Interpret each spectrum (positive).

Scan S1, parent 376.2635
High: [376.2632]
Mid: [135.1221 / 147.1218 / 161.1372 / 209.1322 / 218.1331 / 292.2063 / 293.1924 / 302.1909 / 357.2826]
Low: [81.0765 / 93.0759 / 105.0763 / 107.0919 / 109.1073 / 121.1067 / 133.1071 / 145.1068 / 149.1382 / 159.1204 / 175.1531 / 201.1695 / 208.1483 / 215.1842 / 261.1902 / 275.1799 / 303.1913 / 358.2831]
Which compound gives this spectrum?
Ion formula probably C21H34N3O3+. A better scan would help confirm this. tR 346 s.

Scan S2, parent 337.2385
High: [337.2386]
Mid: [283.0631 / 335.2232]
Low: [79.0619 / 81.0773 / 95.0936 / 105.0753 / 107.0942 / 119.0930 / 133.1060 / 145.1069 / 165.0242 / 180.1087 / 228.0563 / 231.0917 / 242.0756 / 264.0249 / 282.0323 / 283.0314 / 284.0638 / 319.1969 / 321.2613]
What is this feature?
Ion formula probably C20H33O4+. A better scan would help confirm this. tR 347 s.

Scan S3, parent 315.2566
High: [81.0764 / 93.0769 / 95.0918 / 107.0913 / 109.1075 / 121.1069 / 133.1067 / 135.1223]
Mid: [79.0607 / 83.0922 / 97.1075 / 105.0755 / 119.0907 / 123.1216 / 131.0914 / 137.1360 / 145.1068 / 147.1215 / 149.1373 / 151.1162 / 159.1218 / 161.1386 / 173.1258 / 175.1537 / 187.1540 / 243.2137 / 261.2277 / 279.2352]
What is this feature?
Assigned ions: 279.2352 C18H31O2+, 243.2137 C18H27+. Likely formula C18H34O4 ([M+H]+, ion C18H35O4+). Much of the strong signal is not assigned to this ion. tR 348 s.

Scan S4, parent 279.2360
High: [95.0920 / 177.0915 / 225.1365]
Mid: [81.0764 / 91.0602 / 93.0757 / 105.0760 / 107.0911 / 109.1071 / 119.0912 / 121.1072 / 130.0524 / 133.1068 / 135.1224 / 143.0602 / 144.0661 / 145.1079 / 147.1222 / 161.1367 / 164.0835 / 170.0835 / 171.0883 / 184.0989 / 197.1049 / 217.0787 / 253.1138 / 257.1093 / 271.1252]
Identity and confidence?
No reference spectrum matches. Formula: undetermined. tR 349 s.

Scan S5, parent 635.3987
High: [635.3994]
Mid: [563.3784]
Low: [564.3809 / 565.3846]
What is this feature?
Likely formula C30H60O12 ([M+Na]+, ion C30H60NaO12+). This ion alone may not settle the call. (p = 0.89). tR 350 s.

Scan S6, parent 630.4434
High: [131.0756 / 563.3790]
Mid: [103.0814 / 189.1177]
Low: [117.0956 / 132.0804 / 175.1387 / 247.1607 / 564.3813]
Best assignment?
Composition C30H64NO12+; not identified further. A better scan would help confirm this. Much of the strong signal is not assigned to this ion. tR 351 s.

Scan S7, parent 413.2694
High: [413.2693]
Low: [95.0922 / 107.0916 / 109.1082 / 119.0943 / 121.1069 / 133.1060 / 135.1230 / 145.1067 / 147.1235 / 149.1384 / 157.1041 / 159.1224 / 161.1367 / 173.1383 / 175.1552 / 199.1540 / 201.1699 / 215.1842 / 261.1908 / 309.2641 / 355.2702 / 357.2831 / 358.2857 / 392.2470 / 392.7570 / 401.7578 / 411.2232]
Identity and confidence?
Likely formula C24H38O4 ([M+Na]+, ion C24H38NaO4+). tR 352 s.

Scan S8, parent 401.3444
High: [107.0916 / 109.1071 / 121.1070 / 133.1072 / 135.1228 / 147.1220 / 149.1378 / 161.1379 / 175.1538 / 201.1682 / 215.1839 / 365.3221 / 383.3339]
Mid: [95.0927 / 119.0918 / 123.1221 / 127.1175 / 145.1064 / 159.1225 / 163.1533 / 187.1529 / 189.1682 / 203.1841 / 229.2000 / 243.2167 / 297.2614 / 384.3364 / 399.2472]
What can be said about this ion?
Peaks explained: 383.3339 C27H43O+, 365.3221 C27H41+, 297.2614 C22H33+. Composition C27H45O2+; not identified further. Much of the strong signal is not assigned to this ion. tR 355 s.

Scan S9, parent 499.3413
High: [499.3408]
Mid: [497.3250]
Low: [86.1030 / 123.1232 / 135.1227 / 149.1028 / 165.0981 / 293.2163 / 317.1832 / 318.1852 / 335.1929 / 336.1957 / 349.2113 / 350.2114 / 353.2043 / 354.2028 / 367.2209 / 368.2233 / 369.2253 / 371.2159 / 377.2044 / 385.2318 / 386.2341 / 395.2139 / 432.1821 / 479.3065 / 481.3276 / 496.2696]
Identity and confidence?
Ion formula probably C29H48NaO5+. A better scan would help confirm this. tR 357 s.

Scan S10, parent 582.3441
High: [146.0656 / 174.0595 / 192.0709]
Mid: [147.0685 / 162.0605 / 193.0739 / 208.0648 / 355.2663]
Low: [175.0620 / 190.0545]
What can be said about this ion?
Ion formula probably C34H48NO7+. A better scan would help confirm this. tR 364 s.

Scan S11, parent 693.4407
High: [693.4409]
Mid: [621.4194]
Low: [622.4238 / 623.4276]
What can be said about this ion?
Likely formula C33H66O13 ([M+Na]+, ion C33H66NaO13+). This ion alone may not settle the call. (p = 0.86). tR 365 s.

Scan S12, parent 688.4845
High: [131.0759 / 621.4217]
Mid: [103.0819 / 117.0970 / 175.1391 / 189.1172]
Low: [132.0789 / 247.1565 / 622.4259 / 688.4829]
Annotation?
Ion formula probably C33H70NO13+. A better scan would help confirm this. Much of the strong signal is not assigned to this ion. tR 367 s.

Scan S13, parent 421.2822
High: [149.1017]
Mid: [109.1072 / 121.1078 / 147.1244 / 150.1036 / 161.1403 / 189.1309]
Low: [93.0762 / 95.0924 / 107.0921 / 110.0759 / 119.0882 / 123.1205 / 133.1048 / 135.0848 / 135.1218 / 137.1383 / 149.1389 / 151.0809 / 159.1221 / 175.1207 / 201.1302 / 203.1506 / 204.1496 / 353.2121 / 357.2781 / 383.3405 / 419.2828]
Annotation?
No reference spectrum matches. Formula: undetermined. Fragments with one fitting formula: 161.1403 C6H17N4O+, 147.1244 C5H15N4O+. tR 373 s.

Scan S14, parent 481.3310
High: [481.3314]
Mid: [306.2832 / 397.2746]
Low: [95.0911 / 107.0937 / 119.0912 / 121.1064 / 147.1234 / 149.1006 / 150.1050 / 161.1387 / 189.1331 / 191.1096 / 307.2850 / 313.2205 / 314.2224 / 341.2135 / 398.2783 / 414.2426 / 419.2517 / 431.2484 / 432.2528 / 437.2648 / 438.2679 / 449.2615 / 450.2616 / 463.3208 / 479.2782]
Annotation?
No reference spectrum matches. Formula candidates: C27H41N6O2+ (62% of fragment height). Mass differences fit H2O to 463.3208. Fragments with one fitting formula: 147.1234 C5H15N4O+. tR 375 s.

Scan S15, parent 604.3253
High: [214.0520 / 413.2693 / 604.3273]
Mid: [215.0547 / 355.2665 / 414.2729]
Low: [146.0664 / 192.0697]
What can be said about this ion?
Peaks explained: 355.2665 C24H35O2+, 214.0520 C12H8NO3+. Ion formula probably C34H47NNaO7+. (p = 0.64). tR 377 s.
Candidates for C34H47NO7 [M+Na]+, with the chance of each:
CC(CCC(=O)O)C1CCC2C3C(O)CC4CC(OC(=O)CC5C(=O)Nc6ccccc65)CCC4(C)C3CC(O)C12C (in silico) (23%)
not listed (77%)

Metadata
Species: Mus musculus
Acquired on: impact
Study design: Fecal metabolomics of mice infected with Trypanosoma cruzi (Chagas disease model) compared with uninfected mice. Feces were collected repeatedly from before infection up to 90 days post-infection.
Sample: extract: 50% methanol; infection phase: post; health: healthy; time: day 24 post-infection; material: feces; method: LC-MS C18 positive ESI, maXis Impact; treatment: uninfected control; latitude and longitude as deposited: 32.84 N, 117.26 W
Tags: Chagas, fecal, Trypanosoma cruzi
Accession: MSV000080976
